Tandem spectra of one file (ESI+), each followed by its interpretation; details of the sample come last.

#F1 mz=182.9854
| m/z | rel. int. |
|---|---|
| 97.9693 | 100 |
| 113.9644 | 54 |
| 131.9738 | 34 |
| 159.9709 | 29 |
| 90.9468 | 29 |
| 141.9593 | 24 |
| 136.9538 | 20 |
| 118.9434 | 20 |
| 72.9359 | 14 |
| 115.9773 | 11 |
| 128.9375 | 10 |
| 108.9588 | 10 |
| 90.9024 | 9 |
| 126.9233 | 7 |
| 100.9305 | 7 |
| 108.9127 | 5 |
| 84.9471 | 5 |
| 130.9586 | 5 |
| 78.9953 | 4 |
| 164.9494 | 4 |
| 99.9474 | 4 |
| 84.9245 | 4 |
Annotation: Likely inorganic or metal-containing ion. Elutes at 1.6 min.

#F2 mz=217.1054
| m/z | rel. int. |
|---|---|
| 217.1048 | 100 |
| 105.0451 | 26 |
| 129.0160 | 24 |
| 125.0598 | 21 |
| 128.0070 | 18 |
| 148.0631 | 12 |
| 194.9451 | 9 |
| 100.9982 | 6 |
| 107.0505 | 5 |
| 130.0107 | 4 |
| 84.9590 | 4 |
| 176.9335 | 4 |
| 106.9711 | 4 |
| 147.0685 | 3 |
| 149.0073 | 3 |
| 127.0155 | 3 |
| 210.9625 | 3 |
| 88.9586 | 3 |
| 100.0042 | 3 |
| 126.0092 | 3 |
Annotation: Fragments with one fitting formula: 125.0598 C7H9O2+, 105.0451 C6H5N2+. No confident formula. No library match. Elutes at 1.6 min.

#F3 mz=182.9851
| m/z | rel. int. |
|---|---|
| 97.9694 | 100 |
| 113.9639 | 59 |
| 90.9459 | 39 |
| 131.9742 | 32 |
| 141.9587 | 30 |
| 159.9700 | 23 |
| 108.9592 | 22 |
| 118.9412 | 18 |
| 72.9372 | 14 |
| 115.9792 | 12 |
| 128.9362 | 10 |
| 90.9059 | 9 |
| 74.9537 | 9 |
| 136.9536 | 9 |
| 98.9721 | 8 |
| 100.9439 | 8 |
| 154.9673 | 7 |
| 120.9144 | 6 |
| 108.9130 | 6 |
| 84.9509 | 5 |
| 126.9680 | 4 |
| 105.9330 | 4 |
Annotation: Likely inorganic or metal-containing ion. Elutes at 1.6 min.

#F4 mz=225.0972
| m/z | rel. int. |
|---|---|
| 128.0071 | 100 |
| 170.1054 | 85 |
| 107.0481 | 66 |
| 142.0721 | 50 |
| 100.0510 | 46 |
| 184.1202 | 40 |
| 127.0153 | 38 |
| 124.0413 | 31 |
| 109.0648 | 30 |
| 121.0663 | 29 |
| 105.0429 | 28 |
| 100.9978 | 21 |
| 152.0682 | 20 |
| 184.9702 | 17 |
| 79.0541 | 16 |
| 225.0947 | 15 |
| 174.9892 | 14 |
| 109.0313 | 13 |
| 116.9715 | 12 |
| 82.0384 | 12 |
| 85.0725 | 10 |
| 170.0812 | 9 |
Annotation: Fragments with one fitting formula: 170.0812 C8H12NO3+, 100.0510 C3H6N3O+. No confident formula. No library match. Elutes at 1.7 min.

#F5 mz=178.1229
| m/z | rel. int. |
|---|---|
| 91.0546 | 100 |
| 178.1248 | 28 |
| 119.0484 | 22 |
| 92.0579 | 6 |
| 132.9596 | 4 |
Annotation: Neutral losses: C3H9N to 119.0484. Fragments with one fitting formula: 91.0546 C7H7+. Commonly read as 91.0546 (benzyl or tropylium), though other structures fit. Tentative formulas, best first: C11H16NO+ (44% of fragment height). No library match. Elutes at 1.8 min.

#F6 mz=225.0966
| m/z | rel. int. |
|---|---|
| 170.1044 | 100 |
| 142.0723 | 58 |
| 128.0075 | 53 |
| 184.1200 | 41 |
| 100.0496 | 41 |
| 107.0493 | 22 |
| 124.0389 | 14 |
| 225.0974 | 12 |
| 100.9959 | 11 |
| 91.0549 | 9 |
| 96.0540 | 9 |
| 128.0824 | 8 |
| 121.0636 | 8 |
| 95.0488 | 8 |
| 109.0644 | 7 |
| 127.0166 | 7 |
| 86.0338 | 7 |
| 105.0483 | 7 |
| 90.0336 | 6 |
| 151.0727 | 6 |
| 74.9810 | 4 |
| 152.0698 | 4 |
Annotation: Composition C7H14N4NaO3+; not identified further. This ion alone may not settle the call. Elutes at 1.8 min.

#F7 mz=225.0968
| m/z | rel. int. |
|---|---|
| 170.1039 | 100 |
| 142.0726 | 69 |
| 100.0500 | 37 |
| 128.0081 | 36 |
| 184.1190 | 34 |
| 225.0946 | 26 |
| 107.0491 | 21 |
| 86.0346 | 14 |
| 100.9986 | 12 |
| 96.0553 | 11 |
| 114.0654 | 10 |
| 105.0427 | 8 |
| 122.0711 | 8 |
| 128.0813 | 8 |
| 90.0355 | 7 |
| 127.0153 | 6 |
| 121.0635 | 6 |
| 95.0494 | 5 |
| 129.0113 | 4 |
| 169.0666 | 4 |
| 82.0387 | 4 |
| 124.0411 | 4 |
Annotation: Composition C7H14N4NaO3+; not identified further. This ion alone may not settle the call. Elutes at 1.8 min.

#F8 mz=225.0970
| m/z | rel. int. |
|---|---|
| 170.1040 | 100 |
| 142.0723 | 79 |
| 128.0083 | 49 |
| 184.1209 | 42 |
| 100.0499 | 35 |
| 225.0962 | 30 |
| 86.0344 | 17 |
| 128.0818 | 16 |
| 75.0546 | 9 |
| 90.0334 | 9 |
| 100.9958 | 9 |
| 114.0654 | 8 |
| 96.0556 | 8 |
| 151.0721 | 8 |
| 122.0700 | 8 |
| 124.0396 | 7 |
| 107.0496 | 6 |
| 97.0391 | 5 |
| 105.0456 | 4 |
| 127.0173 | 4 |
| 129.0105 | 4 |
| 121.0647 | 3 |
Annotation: Best ion formula, uncertain: C7H14N4NaO3+. This ion alone may not settle the call. Elutes at 1.9 min.

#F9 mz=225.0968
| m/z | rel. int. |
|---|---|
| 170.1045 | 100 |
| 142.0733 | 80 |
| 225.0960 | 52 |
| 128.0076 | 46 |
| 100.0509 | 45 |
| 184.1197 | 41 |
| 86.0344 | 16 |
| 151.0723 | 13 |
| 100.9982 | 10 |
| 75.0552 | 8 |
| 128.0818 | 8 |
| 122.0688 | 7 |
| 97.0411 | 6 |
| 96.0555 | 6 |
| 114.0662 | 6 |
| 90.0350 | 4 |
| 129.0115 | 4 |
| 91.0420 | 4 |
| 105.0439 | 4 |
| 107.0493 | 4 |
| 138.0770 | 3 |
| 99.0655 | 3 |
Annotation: Composition C7H14N4NaO3+; not identified further. This ion alone may not settle the call. Elutes at 1.9 min.
Peak formulas, by exact mass: 75.0552 = C2H7N2O+ (C5H7N2NaO2 lost); 90.0350 = C6H4N+ (CH10N3NaO3 lost); 96.0555 = C4H6N3+ (C3H8NNaO3 lost); 100.0509 = C3H6N3O+ (C4H8NNaO2 lost); 100.9982 = C2HN2O3+ (C5H13N2Na lost); 114.0662 = C4H8N3O+ (C3H6NNaO2 lost); 122.0688 = C4H9N3Na+ (C3H5NO3 lost); 128.0818 = C5H10N3O+ (C2H4NNaO2 lost); 225.0960 = C7H14N4NaO3+ (precursor)

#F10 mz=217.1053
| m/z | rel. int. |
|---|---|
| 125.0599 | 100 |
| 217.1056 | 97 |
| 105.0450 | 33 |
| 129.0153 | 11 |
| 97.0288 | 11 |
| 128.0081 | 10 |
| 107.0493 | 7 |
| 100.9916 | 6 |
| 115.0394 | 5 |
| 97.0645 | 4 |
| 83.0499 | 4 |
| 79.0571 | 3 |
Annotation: Fragments with one fitting formula: 125.0599 C7H9O2+, 105.0450 C6H5N2+. No confident formula. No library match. Elutes at 1.9 min.

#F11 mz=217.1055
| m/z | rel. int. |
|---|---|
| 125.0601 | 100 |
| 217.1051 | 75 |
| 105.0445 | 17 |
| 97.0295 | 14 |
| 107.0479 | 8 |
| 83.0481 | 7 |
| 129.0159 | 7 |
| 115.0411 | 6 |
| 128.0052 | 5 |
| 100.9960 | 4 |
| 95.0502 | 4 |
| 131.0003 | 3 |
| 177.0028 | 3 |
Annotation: Fragments with one fitting formula: 125.0601 C7H9O2+, 105.0445 C6H5N2+. No confident formula. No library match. Elutes at 2.0 min.

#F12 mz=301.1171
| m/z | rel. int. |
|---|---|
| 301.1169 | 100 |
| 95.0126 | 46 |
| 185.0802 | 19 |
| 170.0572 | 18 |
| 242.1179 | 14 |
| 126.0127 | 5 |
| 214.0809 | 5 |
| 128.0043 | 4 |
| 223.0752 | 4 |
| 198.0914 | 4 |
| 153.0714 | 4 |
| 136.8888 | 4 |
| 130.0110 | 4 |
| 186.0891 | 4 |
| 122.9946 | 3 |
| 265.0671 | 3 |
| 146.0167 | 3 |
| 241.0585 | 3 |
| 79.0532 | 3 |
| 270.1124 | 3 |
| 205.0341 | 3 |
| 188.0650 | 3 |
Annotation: [M+Na]+ of C14H18N2O4, probably COCC(=O)N(c1c(C)cccc1C)N1CCOC1=O. Elutes at 2.0 min.
Peak formulas, by exact mass: 95.0126 = C5H3O2+; 130.0110 = C2H5NNaO4+ (C12H13N lost); 170.0572 = C9H9NNaO+ (C5H9NO3 lost); 186.0891 = C10H13NNaO+ (C4H5NO3 lost); 198.0914 = C13H12NO+ (CH6NNaO3 lost); 241.0585 = C11H10N2NaO3+ (C3H8O lost); 301.1169 = C14H18N2NaO4+ (precursor)
Ranked candidates for C14H18N2O4 [M+Na]+: 0.85 COCC(=O)N(c1c(C)cccc1C)N1CCOC1=O; 0.15 something else

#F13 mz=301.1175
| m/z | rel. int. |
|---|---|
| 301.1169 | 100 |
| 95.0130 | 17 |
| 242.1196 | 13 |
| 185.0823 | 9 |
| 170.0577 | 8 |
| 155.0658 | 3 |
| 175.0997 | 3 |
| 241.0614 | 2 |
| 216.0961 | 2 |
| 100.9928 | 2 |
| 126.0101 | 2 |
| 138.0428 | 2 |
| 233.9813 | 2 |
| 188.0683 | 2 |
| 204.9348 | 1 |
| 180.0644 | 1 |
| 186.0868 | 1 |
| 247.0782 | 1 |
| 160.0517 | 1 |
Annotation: [M+Na]+ of C14H18N2O4, probably COCC(=O)N(c1c(C)cccc1C)N1CCOC1=O. Likely class: Benzene and substituted derivatives. Elutes at 2.1 min.
Peak formulas, by exact mass: 95.0130 = C5H3O2+; 138.0428 = C6H6N2O2+•; 170.0577 = C9H9NNaO+ (C5H9NO3 lost); 175.0997 = C11H13NO+•; 180.0644 = C7H11NNaO3+ (C7H7NO lost); 185.0823 = C9H13O4+ (C5H5N2Na lost); 188.0683 = C9H11NNaO2+ (C5H7NO2 lost); 301.1169 = C14H18N2NaO4+ (precursor)
Ranked candidates for C14H18N2O4 [M+Na]+: 0.87 COCC(=O)N(c1c(C)cccc1C)N1CCOC1=O; 0.13 something else

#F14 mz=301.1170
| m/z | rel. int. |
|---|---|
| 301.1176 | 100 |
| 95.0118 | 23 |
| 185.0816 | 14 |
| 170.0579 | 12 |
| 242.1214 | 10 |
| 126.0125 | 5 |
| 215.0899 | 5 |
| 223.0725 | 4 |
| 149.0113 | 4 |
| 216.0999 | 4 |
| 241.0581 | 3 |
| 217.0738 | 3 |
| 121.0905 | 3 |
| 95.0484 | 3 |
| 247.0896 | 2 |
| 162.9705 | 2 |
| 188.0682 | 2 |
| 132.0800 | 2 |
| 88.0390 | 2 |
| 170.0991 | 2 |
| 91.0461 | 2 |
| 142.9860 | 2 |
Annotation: Composition C14H18N2NaO4+; not identified further. Likely class: Benzene and substituted derivatives. Elutes at 2.1 min.
Peak formulas, by exact mass: 88.0390 = C3H6NO2+; 95.0484 = C6H7O+; 170.0579 = C9H9NNaO+ (C5H9NO3 lost); 185.0816 = C9H13O4+ (C5H5N2Na lost); 188.0682 = C9H11NNaO2+ (C5H7NO2 lost); 216.0999 = C11H15NNaO2+ (C3H3NO2 lost); 223.0725 = C10H11N2O4+ (C4H7Na lost); 241.0581 = C11H10N2NaO3+ (C3H8O lost); 301.1176 = C14H18N2NaO4+ (precursor)

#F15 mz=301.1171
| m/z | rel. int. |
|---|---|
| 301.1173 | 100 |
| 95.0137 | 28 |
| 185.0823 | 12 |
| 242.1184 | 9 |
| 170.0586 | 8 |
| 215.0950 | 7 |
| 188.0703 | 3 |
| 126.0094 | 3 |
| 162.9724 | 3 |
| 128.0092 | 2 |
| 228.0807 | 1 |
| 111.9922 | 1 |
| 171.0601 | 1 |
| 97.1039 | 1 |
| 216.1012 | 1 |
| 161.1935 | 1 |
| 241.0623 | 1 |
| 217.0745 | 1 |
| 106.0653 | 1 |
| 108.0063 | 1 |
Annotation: [M+Na]+ of C14H18N2O4, probably COCC(=O)N(c1c(C)cccc1C)N1CCOC1=O. Likely class: Benzene and substituted derivatives. Elutes at 2.2 min.
Peak formulas, by exact mass: 95.0137 = C5H3O2+; 170.0586 = C9H9NNaO+ (C5H9NO3 lost); 185.0823 = C9H13O4+ (C5H5N2Na lost); 188.0703 = C11H10NO2+ (C3H8NNaO2 lost); 215.0950 = C13H13NO2+•; 301.1173 = C14H18N2NaO4+ (precursor)
Ranked candidates for C14H18N2O4 [M+Na]+: 0.88 COCC(=O)N(c1c(C)cccc1C)N1CCOC1=O; 0.12 something else

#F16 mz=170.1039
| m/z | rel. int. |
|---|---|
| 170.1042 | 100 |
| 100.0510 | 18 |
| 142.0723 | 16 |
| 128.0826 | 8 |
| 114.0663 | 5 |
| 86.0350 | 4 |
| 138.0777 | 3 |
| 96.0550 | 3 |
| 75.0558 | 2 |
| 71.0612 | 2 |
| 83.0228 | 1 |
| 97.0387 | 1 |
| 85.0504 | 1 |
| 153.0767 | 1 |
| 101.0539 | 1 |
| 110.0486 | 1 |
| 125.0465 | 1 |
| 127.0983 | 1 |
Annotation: [M+H]+ of C6H11N5O; best candidate, uncertain: 2-N-ethyl-6-methoxy-1,3,5-triazine-2,4-diamine, CCNc1nc(N)nc(OC)n1. Likely class: Triazines. Elutes at 2.4 min.
Peak formulas, by exact mass: 71.0612 = C3H7N2+ (C3H5N3O lost); 75.0558 = C2H7N2O+ (C4H5N3 lost); 96.0550 = C4H6N3+ (C2H6N2O lost); 100.0510 = C3H6N3O+ (C3H6N2 lost); 114.0663 = C4H8N3O+ (C2H4N2 lost); 128.0826 = C5H10N3O+ (CH2N2 lost); 138.0777 = C5H8N5+ (CH4O lost); 153.0767 = C6H9N4O+ (NH3 lost); 170.1042 = C6H12N5O+ (precursor)
Ranked candidates for C6H11N5O [M+H]+: 0.56 2-N-ethyl-6-methoxy-1,3,5-triazine-2,4-diamine, CCNc1nc(N)nc(OC)n1; 0.03 CCN=C1NC(=N)NC(=CO)N1 (in silico); 0.41 something else

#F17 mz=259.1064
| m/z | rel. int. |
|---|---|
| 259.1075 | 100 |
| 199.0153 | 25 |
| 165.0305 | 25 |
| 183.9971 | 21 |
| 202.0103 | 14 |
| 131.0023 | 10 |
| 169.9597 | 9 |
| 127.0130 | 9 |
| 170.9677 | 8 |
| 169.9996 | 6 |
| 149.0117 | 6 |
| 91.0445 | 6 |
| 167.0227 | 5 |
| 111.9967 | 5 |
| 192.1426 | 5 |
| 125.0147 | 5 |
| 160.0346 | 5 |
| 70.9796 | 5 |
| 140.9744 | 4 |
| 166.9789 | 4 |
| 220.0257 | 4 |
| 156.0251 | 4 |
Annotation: Composition C12H16N2NaO3+; not identified further. This ion alone may not settle the call. Elutes at 2.5 min.

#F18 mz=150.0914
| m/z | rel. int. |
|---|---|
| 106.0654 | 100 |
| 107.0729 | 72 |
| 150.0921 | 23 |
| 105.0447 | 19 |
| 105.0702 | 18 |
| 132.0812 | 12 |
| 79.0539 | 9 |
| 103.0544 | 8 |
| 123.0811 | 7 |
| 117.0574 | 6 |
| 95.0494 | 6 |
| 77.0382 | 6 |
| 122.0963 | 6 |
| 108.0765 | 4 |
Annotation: Best ion formula, uncertain: C9H12NO+. This spectrum alone may not be enough to confirm it. Elutes at 2.6 min.
Peak formulas, by exact mass: 77.0382 = C6H5+ (C3H7NO lost); 79.0539 = C6H7+ (C3H5NO lost); 95.0494 = C6H7O+ (C3H5N lost); 103.0544 = C8H7+ (CH5NO lost); 105.0702 = C8H9+ (CH3NO lost); 106.0654 = C7H8N+ (C2H4O lost); 107.0729 = C7H9N+•; 122.0963 = C8H12N+ (CO lost); 123.0811 = C8H11O+ (HCN lost); 132.0812 = C9H10N+ (H2O lost); 150.0921 = C9H12NO+ (precursor)

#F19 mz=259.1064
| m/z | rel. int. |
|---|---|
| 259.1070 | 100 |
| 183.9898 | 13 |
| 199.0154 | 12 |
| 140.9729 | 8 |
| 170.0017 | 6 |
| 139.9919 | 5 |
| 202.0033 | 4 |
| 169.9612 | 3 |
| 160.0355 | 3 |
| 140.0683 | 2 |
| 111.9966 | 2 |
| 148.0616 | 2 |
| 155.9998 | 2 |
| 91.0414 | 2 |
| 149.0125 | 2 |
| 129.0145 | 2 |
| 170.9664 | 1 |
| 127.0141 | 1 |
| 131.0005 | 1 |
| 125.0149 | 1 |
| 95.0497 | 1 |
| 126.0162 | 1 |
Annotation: Composition C12H16N2NaO3+; not identified further. This ion alone may not settle the call. Elutes at 2.7 min.

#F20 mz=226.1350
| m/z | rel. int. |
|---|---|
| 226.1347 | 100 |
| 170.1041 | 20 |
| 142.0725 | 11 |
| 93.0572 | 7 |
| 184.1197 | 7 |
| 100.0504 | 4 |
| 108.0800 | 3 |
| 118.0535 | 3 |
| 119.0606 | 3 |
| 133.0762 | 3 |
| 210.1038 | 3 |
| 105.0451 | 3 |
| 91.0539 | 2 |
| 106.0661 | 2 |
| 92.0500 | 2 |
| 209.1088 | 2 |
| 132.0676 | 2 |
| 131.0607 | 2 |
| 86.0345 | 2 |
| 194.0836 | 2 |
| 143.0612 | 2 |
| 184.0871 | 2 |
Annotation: C14H16N3+; most likely C14H15N3 as [M+H]+. No structure assigned. Elutes at 2.9 min.

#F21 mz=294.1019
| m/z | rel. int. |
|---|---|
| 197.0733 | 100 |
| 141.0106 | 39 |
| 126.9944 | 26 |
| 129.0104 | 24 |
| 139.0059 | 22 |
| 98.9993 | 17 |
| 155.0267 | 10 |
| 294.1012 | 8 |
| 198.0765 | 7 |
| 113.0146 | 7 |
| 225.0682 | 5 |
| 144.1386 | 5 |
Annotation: [M+H]+ of C14H16ClN3O2; best candidate, uncertain: Triadimefon, CC(C)(C)C(=O)C(Oc1ccc(Cl)cc1)n1cncn1. Elutes at 3.1 min.
Peak formulas, by exact mass: 98.9993 = C5H4Cl+ (C9H13N3O2 lost); 113.0146 = C6H6Cl+ (C8H11N3O2 lost); 126.9944 = C6H4ClO+ (C8H13N3O lost); 129.0104 = C6H6ClO+ (C8H11N3O lost); 139.0059 = C6H4ClN2+ (C8H13NO2 lost); 141.0106 = C7H6ClO+ (C7H11N3O lost); 155.0267 = C8H8ClO+ (C6H9N3O lost); 197.0733 = C11H14ClO+ (C3H3N3O lost); 225.0682 = C12H14ClO2+ (C2H3N3 lost); 294.1012 = C14H17ClN3O2+ (precursor)
Ranked candidates for C14H16ClN3O2 [M+H]+: 0.68 Triadimefon, CC(C)(C)C(=O)C(Oc1ccc(Cl)cc1)n1cncn1; 0.32 something else

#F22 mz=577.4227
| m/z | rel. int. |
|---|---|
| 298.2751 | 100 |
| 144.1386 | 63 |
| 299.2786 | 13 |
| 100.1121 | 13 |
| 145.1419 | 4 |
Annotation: Tentative formulas, best first: C33H57N2O6+ (79% of fragment height). Under C33H57N2O6+: fragment formulas: 298.2751 C18H36NO2+, 144.1386 C8H18NO+, 100.1121 C6H14N+. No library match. Elutes at 3.1 min.

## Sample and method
Instrument: maXis
Material: pesticide standard mix 4
Method: LC-MS/MS, qTOF maXis II HD
Run type: standard
Dataset: Pesticide standards on the qTOF Maxis II HD in positive and negative ionisation mode. Collected for the EU project 3D-Plant2Cells
Accession: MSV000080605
